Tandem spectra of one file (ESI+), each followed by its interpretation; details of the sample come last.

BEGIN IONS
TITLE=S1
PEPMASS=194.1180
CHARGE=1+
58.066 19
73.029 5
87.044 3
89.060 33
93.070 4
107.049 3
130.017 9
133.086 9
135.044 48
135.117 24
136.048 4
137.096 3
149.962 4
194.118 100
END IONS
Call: Ion formula probably C11H16NO2+. Confidence 0.80. RT = 5.1 min.
Possible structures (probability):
- (3-carboxyphenyl)methyl-trimethylazanium, C[N+](C)(C)Cc1cccc(C(=O)O)c1 as [M]+ 30%
- (4-carboxyphenyl)methyl-trimethylazanium, C[N+](C)(C)Cc1ccc(C(=O)O)cc1 as [M]+ 17%
- 1,3-Benzodioxolylbutanamine, CCC(N)Cc1ccc2c(c1)OCO2 as [M+H]+ 7%
- not listed 46%
Annotated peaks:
- 58.066 = C3H8N+
- 73.029 = C3H5O2+
- 87.044 = C4H7O2+
- 93.070 = C7H9+
- 107.049 = C7H7O+ loss of C4H9NO
- 135.044 = C8H7O2+ loss of C3H9N
- 135.117 = C10H15+ loss of CHNO2
- 137.096 = C9H13O+ loss of C2H3NO
- 194.118 = precursor

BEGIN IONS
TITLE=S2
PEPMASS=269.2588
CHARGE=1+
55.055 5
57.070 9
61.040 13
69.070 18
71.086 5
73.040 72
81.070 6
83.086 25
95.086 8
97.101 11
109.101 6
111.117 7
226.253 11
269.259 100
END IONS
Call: Likely formula C16H32N2O ([M+H]+, ion C16H33N2O+). Confidence 0.78. RT = 4.8 min.
Annotated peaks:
- 55.055 = C4H7+
- 57.070 = C4H9+
- 69.070 = C5H9+
- 71.086 = C5H11+
- 73.040 = C2H5N2O+
- 81.070 = C6H9+
- 83.086 = C6H11+
- 95.086 = C7H11+
- 97.101 = C7H13+
- 109.101 = C8H13+
- 111.117 = C8H15+
- 226.253 = C15H32N+ loss of HNCO
- 269.259 = precursor

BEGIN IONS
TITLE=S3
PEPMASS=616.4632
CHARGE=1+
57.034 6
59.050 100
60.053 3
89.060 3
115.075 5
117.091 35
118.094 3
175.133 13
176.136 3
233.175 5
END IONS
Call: Likely PPG (10), CC(O)COC(C)COC(C)COC(C)COC(C)COC(C)COC(C)COC(C)COC(C)COC(C)CO (C30H62O11, [M+NH4]+). Class: Organooxygen compounds. Confidence 0.81. RT = 4.5 min.
Possible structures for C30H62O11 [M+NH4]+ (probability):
- PPG (10), CC(O)COC(C)COC(C)COC(C)COC(C)COC(C)COC(C)COC(C)COC(C)COC(C)CO 81%
- CC(O)COC(C)COC(C)COC(C)COC(C)COCC(C)OCC(C)OCC(C)OCC(C)OCC(C)O 6%
- not listed 13%
Annotated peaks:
- 57.034 = C3H5O+
- 59.050 = C3H7O+
- 115.075 = C6H11O2+
- 117.091 = C6H13O2+
- 175.133 = C9H19O3+
- 233.175 = C12H25O4+

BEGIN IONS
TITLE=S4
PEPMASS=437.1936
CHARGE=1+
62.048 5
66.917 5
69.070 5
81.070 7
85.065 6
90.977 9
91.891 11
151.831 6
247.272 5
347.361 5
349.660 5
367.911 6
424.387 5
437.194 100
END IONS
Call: Ion formula probably C24H30NaO6+. This scan alone may not settle the call. RT = 4.9 min

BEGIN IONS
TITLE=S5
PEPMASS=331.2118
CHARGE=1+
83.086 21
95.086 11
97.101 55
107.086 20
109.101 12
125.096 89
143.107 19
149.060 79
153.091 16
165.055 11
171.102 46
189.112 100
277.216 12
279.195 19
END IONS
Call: Likely formula C17H30O6 ([M+H]+, ion C17H31O6+). Confidence 0.71. RT = 4.4 min.
Annotated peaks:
- 83.086 = C6H11+
- 95.086 = C7H11+
- 97.101 = C7H13+
- 107.086 = C8H11+
- 109.101 = C8H13+
- 125.096 = C8H13O+
- 143.107 = C8H15O2+
- 149.060 = C9H9O2+
- 153.091 = C9H13O2+
- 165.055 = C9H9O3+
- 171.102 = C9H15O3+
- 189.112 = C9H17O4+

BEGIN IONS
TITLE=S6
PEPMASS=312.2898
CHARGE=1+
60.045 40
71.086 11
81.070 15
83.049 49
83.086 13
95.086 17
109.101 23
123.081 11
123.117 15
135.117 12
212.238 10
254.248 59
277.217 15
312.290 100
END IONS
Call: Ion formula probably C19H38NO2+. Confidence 0.77. RT = 4.8 min.
Annotated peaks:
- 60.045 = C2H6NO+
- 71.086 = C5H11+
- 81.070 = C6H9+
- 83.049 = C5H7O+
- 83.086 = C6H11+
- 95.086 = C7H11+
- 109.101 = C8H13+
- 123.081 = C8H11O+
- 123.117 = C9H15+
- 135.117 = C10H15+
- 212.238 = C14H30N+
- 254.248 = C16H32NO+ loss of C3H6O
- 312.290 = precursor

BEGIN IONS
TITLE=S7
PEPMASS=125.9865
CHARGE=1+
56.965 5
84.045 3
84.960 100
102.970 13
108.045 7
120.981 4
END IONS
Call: Likely calcium adduct ion: CaC3H4NO2+. Confidence 0.65. RT = 4.6 min

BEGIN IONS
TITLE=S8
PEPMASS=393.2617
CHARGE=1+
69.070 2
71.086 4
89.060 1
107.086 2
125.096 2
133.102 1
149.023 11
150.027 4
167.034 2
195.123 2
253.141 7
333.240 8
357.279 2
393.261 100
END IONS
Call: Likely formula C21H38O5 ([M+Na]+, ion C21H38NaO5+). Confidence 0.93. RT = 4.6 min.
Possible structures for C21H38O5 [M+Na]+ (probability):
- 1,4r-diacetoxy-2r-hydroxy-n-heptadeca-16-ene, C=CCCCCCCCCCCCC(CC(O)COC(C)=O)OC(C)=O 5%
- [(2R,4R)-2-acetyloxy-1-hydroxyheptadec-16-en-4-yl] acetate, C=CCCCCCCCCCCCC(CC(CO)OC(C)=O)OC(C)=O 3%
- not listed 92%
Annotated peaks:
- 69.070 = C5H9+
- 71.086 = C5H11+
- 107.086 = C8H11+
- 125.096 = C8H13O+
- 133.102 = C10H13+
- 195.123 = C8H19O5+
- 253.141 = C12H22NaO4+
- 333.240 = C19H34NaO3+ loss of C2H4O2
- 393.261 = precursor

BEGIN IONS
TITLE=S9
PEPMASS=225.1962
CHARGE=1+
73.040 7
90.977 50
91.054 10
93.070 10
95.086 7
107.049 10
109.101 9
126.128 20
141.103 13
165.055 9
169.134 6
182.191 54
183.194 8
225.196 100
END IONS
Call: Ion formula probably C13H25N2O+. The call may need more than this one scan. Confidence 0.80. RT = 4.5 min.
Annotated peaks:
- 73.040 = C2H5N2O+
- 91.054 = C7H7+
- 93.070 = C7H9+
- 95.086 = C7H11+
- 107.049 = C7H7O+
- 109.101 = C8H13+
- 126.128 = C8H16N+ loss of C5H9NO
- 141.103 = C7H13N2O+ loss of C6H12
- 169.134 = C9H17N2O+ loss of C4H8
- 182.191 = C12H24N+ loss of HNCO
- 225.196 = precursor

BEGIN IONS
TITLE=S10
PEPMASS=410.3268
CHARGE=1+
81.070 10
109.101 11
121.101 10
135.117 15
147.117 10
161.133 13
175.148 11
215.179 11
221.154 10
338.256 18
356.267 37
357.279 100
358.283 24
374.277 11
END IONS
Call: [M+NH4]+ of C24H40O4; probably Deoxycholic acid, CC(CCC(=O)O)C1CCC2C3CCC4CC(O)CCC4(C)C3CC(O)C12C or a near isomer. Confidence 0.79. RT = 5.0 min.
Possible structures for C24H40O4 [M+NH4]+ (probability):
- Deoxycholic acid, CC(CCC(=O)O)C1CCC2C3CCC4CC(O)CCC4(C)C3CC(O)C12C 39%
- Hyodeoxycholic acid, CC(CCC(=O)O)C1CCC2C3CC(O)C4CC(O)CCC4(C)C3CCC12C 8%
- ChenoDeoxyCholic acid, CC(CCC(=O)O)C1CCC2C3C(O)CC4CC(O)CCC4(C)C3CCC12C 8%
- CC(CCC(=O)O)C1CCC2C3CCC4CC(O)CCC4(C)C3C(O)CC12C 4%
- 11beta,12beta-Dihydroxy-5beta-cholan-24-oic Acid, CC(CCC(=O)O)C1CCC2C3CCC4CCCCC4(C)C3C(O)C(O)C12C 4%
- not listed 37%
Annotated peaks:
- 81.070 = C6H9+
- 109.101 = C8H13+
- 121.101 = C9H13+
- 135.117 = C10H15+
- 147.117 = C11H15+
- 161.133 = C12H17+
- 175.148 = C13H19+
- 215.179 = C16H23+
- 221.154 = C14H21O2+
- 357.279 = C24H37O2+ loss of 2 H2O + NH3

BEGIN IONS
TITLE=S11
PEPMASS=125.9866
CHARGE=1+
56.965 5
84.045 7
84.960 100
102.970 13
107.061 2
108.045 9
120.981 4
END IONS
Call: Likely calcium adduct ion: CaC3H4NO2+. Confidence 0.65. RT = 5.2 min

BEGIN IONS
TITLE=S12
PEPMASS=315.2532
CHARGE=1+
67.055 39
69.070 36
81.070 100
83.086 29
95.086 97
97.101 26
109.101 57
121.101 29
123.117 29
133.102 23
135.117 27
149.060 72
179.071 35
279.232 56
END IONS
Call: Likely formula C18H34O4 ([M+H]+, ion C18H35O4+). Confidence 0.78. RT = 4.6 min.
Possible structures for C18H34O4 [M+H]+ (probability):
- 18-hydroxy-(9,10)-epoxy-octadecanoate, O=C(O)CCCCCCCC1OC1CCCCCCCCO 10%
- not listed 90%
Annotated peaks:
- 67.055 = C5H7+
- 69.070 = C5H9+
- 81.070 = C6H9+
- 83.086 = C6H11+
- 95.086 = C7H11+
- 97.101 = C7H13+
- 109.101 = C8H13+
- 121.101 = C9H13+
- 123.117 = C9H15+
- 133.102 = C10H13+
- 135.117 = C10H15+
- 279.232 = C18H31O2+ loss of 2 H2O

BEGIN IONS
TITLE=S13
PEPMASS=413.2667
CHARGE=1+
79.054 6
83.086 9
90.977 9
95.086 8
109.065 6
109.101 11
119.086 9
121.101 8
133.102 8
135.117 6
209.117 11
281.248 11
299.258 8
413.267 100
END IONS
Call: Ion formula probably C24H38NaO4+. Confidence 0.65. RT = 4.5 min.
Possible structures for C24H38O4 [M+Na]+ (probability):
- Merulinic acid B, CC(O)CCCCCCC=CCCCCCCCc1cccc(O)c1C(=O)O 14%
- CCCCCC(O)C=CCCCCCCCc1cccc(OC)c1C(=O)OC 3%
- not listed 83%
Annotated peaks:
- 79.054 = C6H7+
- 83.086 = C6H11+
- 95.086 = C7H11+
- 109.065 = C7H9O+
- 109.101 = C8H13+
- 119.086 = C9H11+
- 121.101 = C9H13+
- 133.102 = C10H13+
- 135.117 = C10H15+
- 209.117 = C12H17O3+
- 281.248 = C18H33O2+
- 299.258 = C18H35O3+
- 413.267 = precursor

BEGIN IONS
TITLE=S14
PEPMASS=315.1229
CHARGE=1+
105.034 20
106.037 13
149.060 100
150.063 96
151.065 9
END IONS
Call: Tentatively Diethylene glycol dibenzoate, O=C(OCCOCCOC(=O)c1ccccc1)c1ccccc1 (C18H18O5, [M+H]+). Confidence 0.52. RT = 5.1 min.
Possible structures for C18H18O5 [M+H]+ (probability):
- Diethylene glycol dibenzoate, O=C(OCCOCCOC(=O)c1ccccc1)c1ccccc1 52%
- not listed 48%
Annotated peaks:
- 105.034 = C7H5O+
- 149.060 = C9H9O2+

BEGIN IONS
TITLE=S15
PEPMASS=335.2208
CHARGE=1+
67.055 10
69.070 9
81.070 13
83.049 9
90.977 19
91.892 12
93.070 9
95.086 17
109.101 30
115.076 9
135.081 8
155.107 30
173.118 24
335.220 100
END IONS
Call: Ion formula probably C18H32NaO4+. This scan alone may not settle the call. Confidence 0.74. RT = 4.6 min.
Annotated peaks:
- 67.055 = C5H7+
- 69.070 = C5H9+
- 81.070 = C6H9+
- 83.049 = C5H7O+
- 93.070 = C7H9+
- 95.086 = C7H11+
- 109.101 = C8H13+
- 115.076 = C6H11O2+
- 135.081 = C9H11O+
- 155.107 = C9H15O2+
- 173.118 = C9H17O3+
- 335.220 = precursor

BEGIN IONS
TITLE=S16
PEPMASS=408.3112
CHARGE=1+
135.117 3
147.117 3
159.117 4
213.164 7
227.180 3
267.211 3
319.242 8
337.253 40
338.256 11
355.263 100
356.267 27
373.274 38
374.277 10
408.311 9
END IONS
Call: [M+NH4]+ of C24H38O4; a weak lead is 7alpha-hydroxy-3-oxo-5beta-cholan-24-oate, CC(CCC(=O)O)C1CCC2C3C(O)CC4CC(=O)CCC4(C)C3CCC12C or something close to it. Class: Steroids and steroid derivatives. Confidence 0.68. RT = 5.0 min.
Possible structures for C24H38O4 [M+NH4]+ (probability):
- 7alpha-hydroxy-3-oxo-5beta-cholan-24-oate, CC(CCC(=O)O)C1CCC2C3C(O)CC4CC(=O)CCC4(C)C3CCC12C 41%
- 12alpha-hydroxy-3-oxo-5beta-cholan-24-oate, CC(CCC(=O)O)C1CCC2C3CCC4CC(=O)CCC4(C)C3CC(O)C12C 24%
- 3beta-Hydroxy-11-oxo-5beta-cholan-24-oic Acid, CC(CCC(=O)O)C1CCC2C3CCC4CC(O)CCC4(C)C3C(=O)CC12C 6%
- CC(CCC(=O)O)C1CCC2C3CC(=O)C4CC(O)CCC4(C)C3CCC12C 5%
- not listed 24%
Annotated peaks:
- 159.117 = C12H15+
- 213.164 = C16H21+
- 319.242 = C24H31+ loss of H11NO4
- 337.253 = C24H33O+ loss of H9NO3
- 355.263 = C24H35O2+ loss of 2 H2O + NH3
- 373.274 = C24H37O3+ loss of H2O + NH3
- 408.311 = precursor

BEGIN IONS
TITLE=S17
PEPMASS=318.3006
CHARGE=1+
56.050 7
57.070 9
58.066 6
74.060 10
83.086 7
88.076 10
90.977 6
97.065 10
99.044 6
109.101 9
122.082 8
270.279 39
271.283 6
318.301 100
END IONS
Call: Ion formula probably C18H40NO3+. Confidence 0.87. RT = 4.9 min.
Annotated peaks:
- 56.050 = C3H6N+
- 57.070 = C4H9+
- 58.066 = C3H8N+
- 74.060 = C3H8NO+
- 83.086 = C6H11+
- 88.076 = C4H10NO+
- 97.065 = C6H9O+
- 99.044 = C5H7O2+
- 109.101 = C8H13+
- 122.082 = C4H12NO3+
- 270.279 = C17H36NO+ loss of CH4O2
- 318.301 = precursor

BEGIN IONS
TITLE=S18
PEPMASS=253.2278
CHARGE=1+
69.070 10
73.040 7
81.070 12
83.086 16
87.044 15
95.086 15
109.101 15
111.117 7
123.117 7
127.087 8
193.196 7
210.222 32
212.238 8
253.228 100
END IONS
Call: Ion formula probably C15H29N2O+. This scan alone may not settle the call. Confidence 0.86. RT = 5.1 min.
Annotated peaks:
- 69.070 = C5H9+
- 73.040 = C2H5N2O+
- 81.070 = C6H9+
- 83.086 = C6H11+
- 95.086 = C7H11+
- 109.101 = C8H13+
- 111.117 = C8H15+
- 123.117 = C9H15+
- 127.087 = C6H11N2O+
- 193.196 = C14H25+ loss of CH4N2O
- 210.222 = C14H28N+ loss of HNCO
- 253.228 = precursor

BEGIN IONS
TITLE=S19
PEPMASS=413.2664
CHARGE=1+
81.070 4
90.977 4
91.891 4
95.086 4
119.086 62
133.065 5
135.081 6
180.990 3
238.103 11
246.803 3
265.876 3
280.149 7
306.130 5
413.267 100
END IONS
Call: Ion formula probably C24H38NaO4+. This scan alone may not settle the call. Confidence 0.70. RT = 5.0 min.
Annotated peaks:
- 81.070 = C6H9+
- 95.086 = C7H11+
- 119.086 = C9H11+
- 133.065 = C9H9O+
- 135.081 = C9H11O+
- 413.267 = precursor

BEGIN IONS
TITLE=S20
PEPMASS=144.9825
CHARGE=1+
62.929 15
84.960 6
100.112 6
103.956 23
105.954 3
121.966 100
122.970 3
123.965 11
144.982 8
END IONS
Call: Reads as inorganic or metal-containing ion. Confidence 0.80. RT = 4.6 min

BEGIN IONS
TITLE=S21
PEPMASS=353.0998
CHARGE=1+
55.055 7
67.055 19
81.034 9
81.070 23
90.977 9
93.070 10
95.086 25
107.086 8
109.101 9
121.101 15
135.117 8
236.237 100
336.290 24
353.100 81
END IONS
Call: The ion is C18H18NaO6+. Another ion of the same compound would help confirm this. RT = 4.4 min

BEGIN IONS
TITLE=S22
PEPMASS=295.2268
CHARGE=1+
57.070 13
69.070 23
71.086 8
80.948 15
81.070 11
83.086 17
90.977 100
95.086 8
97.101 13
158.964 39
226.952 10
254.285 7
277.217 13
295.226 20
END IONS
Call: Likely formula C18H30O3 ([M+H]+, ion C18H31O3+). Much of the strong signal is not assigned to this ion. RT = 5.2 min

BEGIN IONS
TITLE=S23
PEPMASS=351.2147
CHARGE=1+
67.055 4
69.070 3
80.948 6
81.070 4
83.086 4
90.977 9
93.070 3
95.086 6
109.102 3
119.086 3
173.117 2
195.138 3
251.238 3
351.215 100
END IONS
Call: Likely formula C18H32O5 ([M+Na]+, ion C18H32NaO5+). This scan alone may not settle the call. Confidence 0.88. RT = 4.5 min.
Annotated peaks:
- 67.055 = C5H7+
- 69.070 = C5H9+
- 81.070 = C6H9+
- 83.086 = C6H11+
- 93.070 = C7H9+
- 95.086 = C7H11+
- 109.102 = C8H13+
- 119.086 = C9H11+
- 173.117 = C9H17O3+
- 195.138 = C12H19O2+
- 351.215 = precursor

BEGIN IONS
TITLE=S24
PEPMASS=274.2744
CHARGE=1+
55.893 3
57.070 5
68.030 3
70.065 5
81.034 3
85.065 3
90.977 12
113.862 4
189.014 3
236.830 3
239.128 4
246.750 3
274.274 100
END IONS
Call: Ion formula probably C16H36NO2+. RT = 5.2 min

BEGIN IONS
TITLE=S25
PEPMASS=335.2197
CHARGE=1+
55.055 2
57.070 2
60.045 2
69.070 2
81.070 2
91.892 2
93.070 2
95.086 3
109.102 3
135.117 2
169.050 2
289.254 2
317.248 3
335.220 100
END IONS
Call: Ion formula probably C18H32NaO4+. This scan alone may not settle the call. Confidence 0.70. RT = 5.0 min.
Annotated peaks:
- 55.055 = C4H7+
- 57.070 = C4H9+
- 69.070 = C5H9+
- 81.070 = C6H9+
- 93.070 = C7H9+
- 95.086 = C7H11+
- 109.102 = C8H13+
- 135.117 = C10H15+
- 335.220 = precursor

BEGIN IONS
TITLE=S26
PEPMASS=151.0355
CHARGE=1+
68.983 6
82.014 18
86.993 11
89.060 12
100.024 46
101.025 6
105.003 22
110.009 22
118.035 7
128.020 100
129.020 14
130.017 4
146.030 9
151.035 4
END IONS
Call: Likely magnesium adduct ion: MgC5H7N2O2+. Confidence 0.79. RT = 4.9 min

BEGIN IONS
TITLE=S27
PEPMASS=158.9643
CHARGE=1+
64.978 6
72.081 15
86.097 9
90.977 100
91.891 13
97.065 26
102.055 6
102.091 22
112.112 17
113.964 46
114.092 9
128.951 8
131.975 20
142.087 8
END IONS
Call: Reads as inorganic or metal-containing ion. This scan alone may not settle the call. Confidence 0.78. RT = 4.9 min

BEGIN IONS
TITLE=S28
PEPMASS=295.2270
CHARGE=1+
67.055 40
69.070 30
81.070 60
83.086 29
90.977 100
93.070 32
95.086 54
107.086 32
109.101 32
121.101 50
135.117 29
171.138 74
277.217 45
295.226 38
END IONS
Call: Likely formula C18H30O3 ([M+H]+, ion C18H31O3+). Confidence 0.81. RT = 4.5 min.
Annotated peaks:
- 67.055 = C5H7+
- 69.070 = C5H9+
- 81.070 = C6H9+
- 83.086 = C6H11+
- 93.070 = C7H9+
- 95.086 = C7H11+
- 107.086 = C8H11+
- 109.101 = C8H13+
- 121.101 = C9H13+
- 135.117 = C10H15+
- 171.138 = C10H19O2+
- 277.217 = C18H29O2+ loss of H2O
- 295.226 = precursor

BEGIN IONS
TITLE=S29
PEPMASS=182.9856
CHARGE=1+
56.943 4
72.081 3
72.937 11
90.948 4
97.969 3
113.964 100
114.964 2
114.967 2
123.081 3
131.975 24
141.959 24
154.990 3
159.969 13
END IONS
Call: Reads as inorganic or metal-containing ion. Confidence 0.80. RT = 4.9 min

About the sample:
Sample origin: Homo sapiens
Acquired on: Q Exactive
Study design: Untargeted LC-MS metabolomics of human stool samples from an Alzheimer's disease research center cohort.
Material: stool
Study: U19 Stanford ADRC Samples
Keywords: metabolomics, stool samples
